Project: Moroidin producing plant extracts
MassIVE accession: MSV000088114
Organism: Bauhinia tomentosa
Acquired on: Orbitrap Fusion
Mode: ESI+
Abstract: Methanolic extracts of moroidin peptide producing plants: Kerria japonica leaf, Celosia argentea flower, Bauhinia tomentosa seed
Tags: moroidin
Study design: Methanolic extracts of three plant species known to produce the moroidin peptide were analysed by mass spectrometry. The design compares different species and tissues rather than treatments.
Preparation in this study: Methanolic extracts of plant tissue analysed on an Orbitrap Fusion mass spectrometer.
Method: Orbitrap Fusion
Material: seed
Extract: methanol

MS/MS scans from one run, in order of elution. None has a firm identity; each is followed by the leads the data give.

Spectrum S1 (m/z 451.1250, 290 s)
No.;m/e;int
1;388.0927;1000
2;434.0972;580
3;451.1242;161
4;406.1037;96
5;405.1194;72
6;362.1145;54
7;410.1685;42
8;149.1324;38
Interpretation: Tentative formulas, best first: C19H23ClF3N2O5+ 0.11.

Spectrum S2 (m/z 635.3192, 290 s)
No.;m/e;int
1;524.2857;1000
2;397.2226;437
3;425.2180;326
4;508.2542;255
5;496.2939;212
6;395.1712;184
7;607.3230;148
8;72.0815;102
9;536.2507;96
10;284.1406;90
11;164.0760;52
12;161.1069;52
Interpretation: Ion formula probably C33H43N6O7+. Another ion of the same compound would help confirm this. (p = 0.66).
Peak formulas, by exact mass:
  m/z 72.0815 C4H10N+
  m/z 161.1069 C10H13N2+
  m/z 395.1712 C21H23N4O4+
  m/z 425.2180 C23H29N4O4+
  m/z 524.2857 C28H38N5O5+
  m/z 536.2507 C28H34N5O6+
  m/z 607.3230 C32H43N6O6+

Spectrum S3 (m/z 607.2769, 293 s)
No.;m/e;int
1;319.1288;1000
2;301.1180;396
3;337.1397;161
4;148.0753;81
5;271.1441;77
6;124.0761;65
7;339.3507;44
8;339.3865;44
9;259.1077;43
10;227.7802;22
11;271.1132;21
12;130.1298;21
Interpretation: Ion formula probably C32H39N4O8+. (p = 0.66).
Peak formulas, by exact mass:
  m/z 124.0761 C7H10NO+
  m/z 148.0753 C9H10NO+
  m/z 259.1077 C14H15N2O3+
  m/z 271.1441 C16H19N2O2+
  m/z 301.1180 C16H17N2O4+
  m/z 319.1288 C16H19N2O5+
  m/z 337.1397 C16H21N2O6+

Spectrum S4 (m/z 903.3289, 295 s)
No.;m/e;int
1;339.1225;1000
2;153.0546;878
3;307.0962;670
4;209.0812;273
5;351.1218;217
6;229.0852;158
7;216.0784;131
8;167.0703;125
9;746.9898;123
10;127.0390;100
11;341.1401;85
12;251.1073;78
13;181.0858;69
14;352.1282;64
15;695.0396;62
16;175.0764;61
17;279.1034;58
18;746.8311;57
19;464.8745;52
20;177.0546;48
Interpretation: By mass alone: 153.0546 C8H9O3+, 127.0390 C6H7O3+.

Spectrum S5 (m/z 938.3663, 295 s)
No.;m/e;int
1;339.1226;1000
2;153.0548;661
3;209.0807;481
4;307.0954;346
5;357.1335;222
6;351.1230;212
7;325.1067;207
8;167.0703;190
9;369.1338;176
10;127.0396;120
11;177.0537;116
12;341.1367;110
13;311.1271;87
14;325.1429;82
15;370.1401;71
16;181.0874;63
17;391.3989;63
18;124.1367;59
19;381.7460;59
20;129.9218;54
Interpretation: By mass alone: 153.0548 C8H9O3+, 127.0396 C6H7O3+.

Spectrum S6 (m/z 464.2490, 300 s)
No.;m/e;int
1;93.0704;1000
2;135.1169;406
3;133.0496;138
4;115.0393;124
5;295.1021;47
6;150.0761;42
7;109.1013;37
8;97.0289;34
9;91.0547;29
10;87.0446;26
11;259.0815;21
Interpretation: [M+NH4]+ of C21H34O10; a weak lead is CC1(C)C2C=C(COC3OC(COC4OCC(O)(CO)C4O)C(O)C(O)C3O)CC1C2 or something close to it. Class: Prenol lipids. (p = 0.51).
Candidates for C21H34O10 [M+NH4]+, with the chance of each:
  CC1(C)C2CC=C(COC3OC(COC4OCC(O)(CO)C4O)C(O)C(O)C3O)C1C2, p=0.07
  CC1(C)C2CC=C(COC3OC(COC4OC(CO)C(O)C4O)C(O)C(O)C3O)C1C2, p=0.06
  CC1(C)C2C=C(COC3OC(COC4OCC(O)(CO)C4O)C(O)C(O)C3O)CC1C2, p=0.06
  CC1(C)C2CC=C(COC3OC(COC4OCC(O)C(O)C4O)C(O)C(O)C3O)C1C2, p=0.05
  not listed, p=0.76
Peak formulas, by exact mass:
  m/z 93.0704 C7H9+
  m/z 115.0393 C5H7O3+
  m/z 133.0496 C5H9O4+
  m/z 135.1169 C10H15+
  m/z 150.0761 C5H12NO4+
  m/z 295.1021 C11H19O9+

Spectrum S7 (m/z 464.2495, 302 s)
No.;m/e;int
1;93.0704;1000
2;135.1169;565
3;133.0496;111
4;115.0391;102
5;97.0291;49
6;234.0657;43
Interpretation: [M+NH4]+ of C21H34O10; a weak lead is CC1(C)C2CC=C(COC3OC(COC4OCC(O)C(O)C4O)C(O)C(O)C3O)C1C2 or something close to it. Class: Prenol lipids. (p = 0.59).
Peak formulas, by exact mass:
  m/z 93.0704 C7H9+
  m/z 97.0291 C5H5O2+
  m/z 115.0391 C5H7O3+
  m/z 133.0496 C5H9O4+
  m/z 135.1169 C10H15+

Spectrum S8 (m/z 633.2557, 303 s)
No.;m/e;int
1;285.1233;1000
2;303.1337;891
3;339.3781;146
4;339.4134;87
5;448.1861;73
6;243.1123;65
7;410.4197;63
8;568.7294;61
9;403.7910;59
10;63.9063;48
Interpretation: C33H37N4O9+; most likely C33H36N4O9 as [M+H]+. No structure assigned. Class: Tetrapyrroles and derivatives. (p = 0.74).
Peak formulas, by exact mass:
  m/z 243.1123 C14H15N2O2+
  m/z 285.1233 C16H17N2O3+
  m/z 303.1337 C16H19N2O4+
  m/z 448.1861 C25H26N3O5+

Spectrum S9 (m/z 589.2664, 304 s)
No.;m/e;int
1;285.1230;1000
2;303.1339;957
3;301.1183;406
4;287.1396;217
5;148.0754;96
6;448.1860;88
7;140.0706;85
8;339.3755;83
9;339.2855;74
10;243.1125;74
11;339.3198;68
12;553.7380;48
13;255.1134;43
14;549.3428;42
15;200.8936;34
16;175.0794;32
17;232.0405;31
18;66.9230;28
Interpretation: C32H37N4O7+; most likely C32H36N4O7 as [M+H]+. No structure assigned. Class: Tetrapyrroles and derivatives. (p = 0.88).
Peak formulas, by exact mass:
  m/z 140.0706 C7H10NO2+
  m/z 148.0754 C9H10NO+
  m/z 243.1125 C14H15N2O2+
  m/z 255.1134 C15H15N2O2+
  m/z 285.1230 C16H17N2O3+
  m/z 287.1396 C16H19N2O3+
  m/z 301.1183 C16H17N2O4+
  m/z 303.1339 C16H19N2O4+
  m/z 448.1860 C25H26N3O5+

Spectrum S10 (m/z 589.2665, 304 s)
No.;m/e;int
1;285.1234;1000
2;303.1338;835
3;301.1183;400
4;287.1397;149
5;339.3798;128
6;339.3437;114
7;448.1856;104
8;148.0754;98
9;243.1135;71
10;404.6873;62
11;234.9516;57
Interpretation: C32H37N4O7+; most likely C32H36N4O7 as [M+H]+. No structure assigned. Class: Tetrapyrroles and derivatives. (p = 0.87).
Peak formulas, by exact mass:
  m/z 148.0754 C9H10NO+
  m/z 243.1135 C14H15N2O2+
  m/z 285.1234 C16H17N2O3+
  m/z 287.1397 C16H19N2O3+
  m/z 301.1183 C16H17N2O4+
  m/z 303.1338 C16H19N2O4+

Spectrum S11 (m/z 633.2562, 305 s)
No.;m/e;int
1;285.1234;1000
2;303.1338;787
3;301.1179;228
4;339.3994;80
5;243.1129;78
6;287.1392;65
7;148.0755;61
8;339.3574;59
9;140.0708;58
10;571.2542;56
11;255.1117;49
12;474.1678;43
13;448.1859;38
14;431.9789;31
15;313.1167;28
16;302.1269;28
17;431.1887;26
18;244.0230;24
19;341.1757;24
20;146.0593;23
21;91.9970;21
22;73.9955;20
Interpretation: C33H37N4O9+; most likely C33H36N4O9 as [M+H]+. No structure assigned. Class: Tetrapyrroles and derivatives. (p = 0.76).
Peak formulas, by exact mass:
  m/z 140.0708 C7H10NO2+
  m/z 148.0755 C9H10NO+
  m/z 243.1129 C14H15N2O2+
  m/z 285.1234 C16H17N2O3+
  m/z 287.1392 C16H19N2O3+
  m/z 301.1179 C16H17N2O4+
  m/z 303.1338 C16H19N2O4+
  m/z 571.2542 C32H35N4O6+

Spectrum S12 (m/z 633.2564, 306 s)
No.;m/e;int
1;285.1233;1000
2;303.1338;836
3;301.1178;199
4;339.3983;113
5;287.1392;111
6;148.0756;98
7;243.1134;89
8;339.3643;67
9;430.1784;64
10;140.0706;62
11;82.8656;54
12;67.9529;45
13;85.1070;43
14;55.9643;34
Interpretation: C33H37N4O9+; most likely C33H36N4O9 as [M+H]+. No structure assigned. Class: Tetrapyrroles and derivatives. (p = 0.76).
Peak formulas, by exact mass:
  m/z 140.0706 C7H10NO2+
  m/z 148.0756 C9H10NO+
  m/z 243.1134 C14H15N2O2+
  m/z 285.1233 C16H17N2O3+
  m/z 287.1392 C16H19N2O3+
  m/z 301.1178 C16H17N2O4+
  m/z 303.1338 C16H19N2O4+

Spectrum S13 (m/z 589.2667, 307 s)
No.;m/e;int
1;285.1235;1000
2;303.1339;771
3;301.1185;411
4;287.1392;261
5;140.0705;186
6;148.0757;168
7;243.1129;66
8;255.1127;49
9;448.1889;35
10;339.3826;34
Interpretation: C32H37N4O7+; most likely C32H36N4O7 as [M+H]+. No structure assigned. Class: Tetrapyrroles and derivatives. (p = 0.89).
Peak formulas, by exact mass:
  m/z 140.0705 C7H10NO2+
  m/z 148.0757 C9H10NO+
  m/z 243.1129 C14H15N2O2+
  m/z 255.1127 C15H15N2O2+
  m/z 285.1235 C16H17N2O3+
  m/z 287.1392 C16H19N2O3+
  m/z 301.1185 C16H17N2O4+
  m/z 303.1339 C16H19N2O4+

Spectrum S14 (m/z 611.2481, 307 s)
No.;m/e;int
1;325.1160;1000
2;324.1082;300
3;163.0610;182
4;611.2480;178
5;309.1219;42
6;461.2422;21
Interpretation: C32H36N4NaO7+; most likely C32H36N4O7 as [M+Na]+. No structure assigned. Another ion of the same compound would help confirm this. (p = 0.82).
Peak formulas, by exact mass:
  m/z 309.1219 C16H18N2NaO3+
  m/z 324.1082 C15H18NO7+
  m/z 325.1160 C16H18N2NaO4+
  m/z 611.2480 C32H36N4NaO7+ precursor

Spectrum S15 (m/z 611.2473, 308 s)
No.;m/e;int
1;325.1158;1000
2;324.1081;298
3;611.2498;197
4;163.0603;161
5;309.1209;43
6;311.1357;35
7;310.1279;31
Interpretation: C32H36N4NaO7+; most likely C32H36N4O7 as [M+Na]+. No structure assigned. Another ion of the same compound would help confirm this. (p = 0.82).
Peak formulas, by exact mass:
  m/z 163.0603 C6H11O5+
  m/z 309.1209 C16H18N2NaO3+
  m/z 324.1081 C15H18NO7+
  m/z 325.1158 C16H18N2NaO4+
  m/z 611.2498 C32H36N4NaO7+ precursor

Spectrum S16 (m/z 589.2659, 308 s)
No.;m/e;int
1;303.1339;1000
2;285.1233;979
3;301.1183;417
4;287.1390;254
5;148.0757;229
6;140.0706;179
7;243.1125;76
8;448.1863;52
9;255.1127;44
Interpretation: C32H37N4O7+; most likely C32H36N4O7 as [M+H]+. No structure assigned. Class: Tetrapyrroles and derivatives. (p = 0.89).
Peak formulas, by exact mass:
  m/z 140.0706 C7H10NO2+
  m/z 148.0757 C9H10NO+
  m/z 243.1125 C14H15N2O2+
  m/z 255.1127 C15H15N2O2+
  m/z 285.1233 C16H17N2O3+
  m/z 287.1390 C16H19N2O3+
  m/z 301.1183 C16H17N2O4+
  m/z 303.1339 C16H19N2O4+
  m/z 448.1863 C25H26N3O5+

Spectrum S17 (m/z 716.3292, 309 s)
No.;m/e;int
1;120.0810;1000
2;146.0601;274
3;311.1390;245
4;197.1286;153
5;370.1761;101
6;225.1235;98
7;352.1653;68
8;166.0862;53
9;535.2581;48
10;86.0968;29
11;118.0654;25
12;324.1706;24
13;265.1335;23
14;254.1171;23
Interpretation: C38H46N5O9+; most likely C38H45N5O9 as [M+H]+. No structure assigned. Class: Polypeptides. (p = 0.74).
Peak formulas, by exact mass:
  m/z 120.0810 C8H10N+
  m/z 146.0601 C9H8NO+
  m/z 166.0862 C9H12NO2+
  m/z 197.1286 C10H17N2O2+
  m/z 225.1235 C11H17N2O3+
  m/z 311.1390 C18H19N2O3+
  m/z 352.1653 C20H22N3O3+
  m/z 370.1761 C20H24N3O4+

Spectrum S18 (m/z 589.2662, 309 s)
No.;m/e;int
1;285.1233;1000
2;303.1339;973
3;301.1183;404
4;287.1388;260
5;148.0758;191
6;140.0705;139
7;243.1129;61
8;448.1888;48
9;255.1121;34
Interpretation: C32H37N4O7+; most likely C32H36N4O7 as [M+H]+. No structure assigned. Class: Tetrapyrroles and derivatives. (p = 0.89).
Peak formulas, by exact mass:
  m/z 140.0705 C7H10NO2+
  m/z 148.0758 C9H10NO+
  m/z 243.1129 C14H15N2O2+
  m/z 285.1233 C16H17N2O3+
  m/z 287.1388 C16H19N2O3+
  m/z 301.1183 C16H17N2O4+
  m/z 303.1339 C16H19N2O4+

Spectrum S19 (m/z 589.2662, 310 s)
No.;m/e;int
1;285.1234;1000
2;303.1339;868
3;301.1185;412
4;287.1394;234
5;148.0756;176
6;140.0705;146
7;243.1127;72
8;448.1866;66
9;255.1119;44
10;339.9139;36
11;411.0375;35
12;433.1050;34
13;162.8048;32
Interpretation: C32H37N4O7+; most likely C32H36N4O7 as [M+H]+. No structure assigned. Class: Tetrapyrroles and derivatives. (p = 0.89).
Peak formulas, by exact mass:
  m/z 140.0705 C7H10NO2+
  m/z 148.0756 C9H10NO+
  m/z 243.1127 C14H15N2O2+
  m/z 285.1234 C16H17N2O3+
  m/z 287.1394 C16H19N2O3+
  m/z 301.1185 C16H17N2O4+
  m/z 303.1339 C16H19N2O4+
  m/z 448.1866 C25H26N3O5+

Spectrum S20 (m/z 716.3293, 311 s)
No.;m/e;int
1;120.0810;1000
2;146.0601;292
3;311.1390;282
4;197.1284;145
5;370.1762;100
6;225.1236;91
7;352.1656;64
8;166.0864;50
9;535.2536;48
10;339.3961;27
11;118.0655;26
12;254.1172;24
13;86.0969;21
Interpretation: C38H46N5O9+; most likely C38H45N5O9 as [M+H]+. No structure assigned. Class: Polypeptides. (p = 0.74).
Peak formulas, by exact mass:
  m/z 120.0810 C8H10N+
  m/z 146.0601 C9H8NO+
  m/z 166.0864 C9H12NO2+
  m/z 197.1284 C10H17N2O2+
  m/z 225.1236 C11H17N2O3+
  m/z 311.1390 C18H19N2O3+
  m/z 352.1656 C20H22N3O3+
  m/z 370.1762 C20H24N3O4+

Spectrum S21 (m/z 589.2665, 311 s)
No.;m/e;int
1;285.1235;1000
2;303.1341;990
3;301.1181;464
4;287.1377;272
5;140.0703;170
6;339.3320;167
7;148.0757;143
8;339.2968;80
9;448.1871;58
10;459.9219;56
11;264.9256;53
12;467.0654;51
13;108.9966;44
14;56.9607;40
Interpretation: C32H37N4O7+; most likely C32H36N4O7 as [M+H]+. No structure assigned. Class: Tetrapyrroles and derivatives. (p = 0.87).
Peak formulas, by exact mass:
  m/z 140.0703 C7H10NO2+
  m/z 148.0757 C9H10NO+
  m/z 285.1235 C16H17N2O3+
  m/z 301.1181 C16H17N2O4+
  m/z 303.1341 C16H19N2O4+
  m/z 448.1871 C25H26N3O5+

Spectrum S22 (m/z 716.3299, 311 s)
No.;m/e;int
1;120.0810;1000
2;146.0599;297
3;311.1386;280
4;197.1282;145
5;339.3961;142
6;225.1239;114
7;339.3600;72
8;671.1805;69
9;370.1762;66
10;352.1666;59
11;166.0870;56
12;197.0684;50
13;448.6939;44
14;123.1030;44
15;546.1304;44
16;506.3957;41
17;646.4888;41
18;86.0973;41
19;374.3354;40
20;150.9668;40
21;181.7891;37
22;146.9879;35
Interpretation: C38H46N5O9+; most likely C38H45N5O9 as [M+H]+. No structure assigned. (p = 0.72).
Peak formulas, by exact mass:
  m/z 86.0973 C5H12N+
  m/z 120.0810 C8H10N+
  m/z 146.0599 C9H8NO+
  m/z 166.0870 C9H12NO2+
  m/z 197.1282 C10H17N2O2+
  m/z 225.1239 C11H17N2O3+
  m/z 311.1386 C18H19N2O3+
  m/z 352.1666 C20H22N3O3+
  m/z 370.1762 C20H24N3O4+
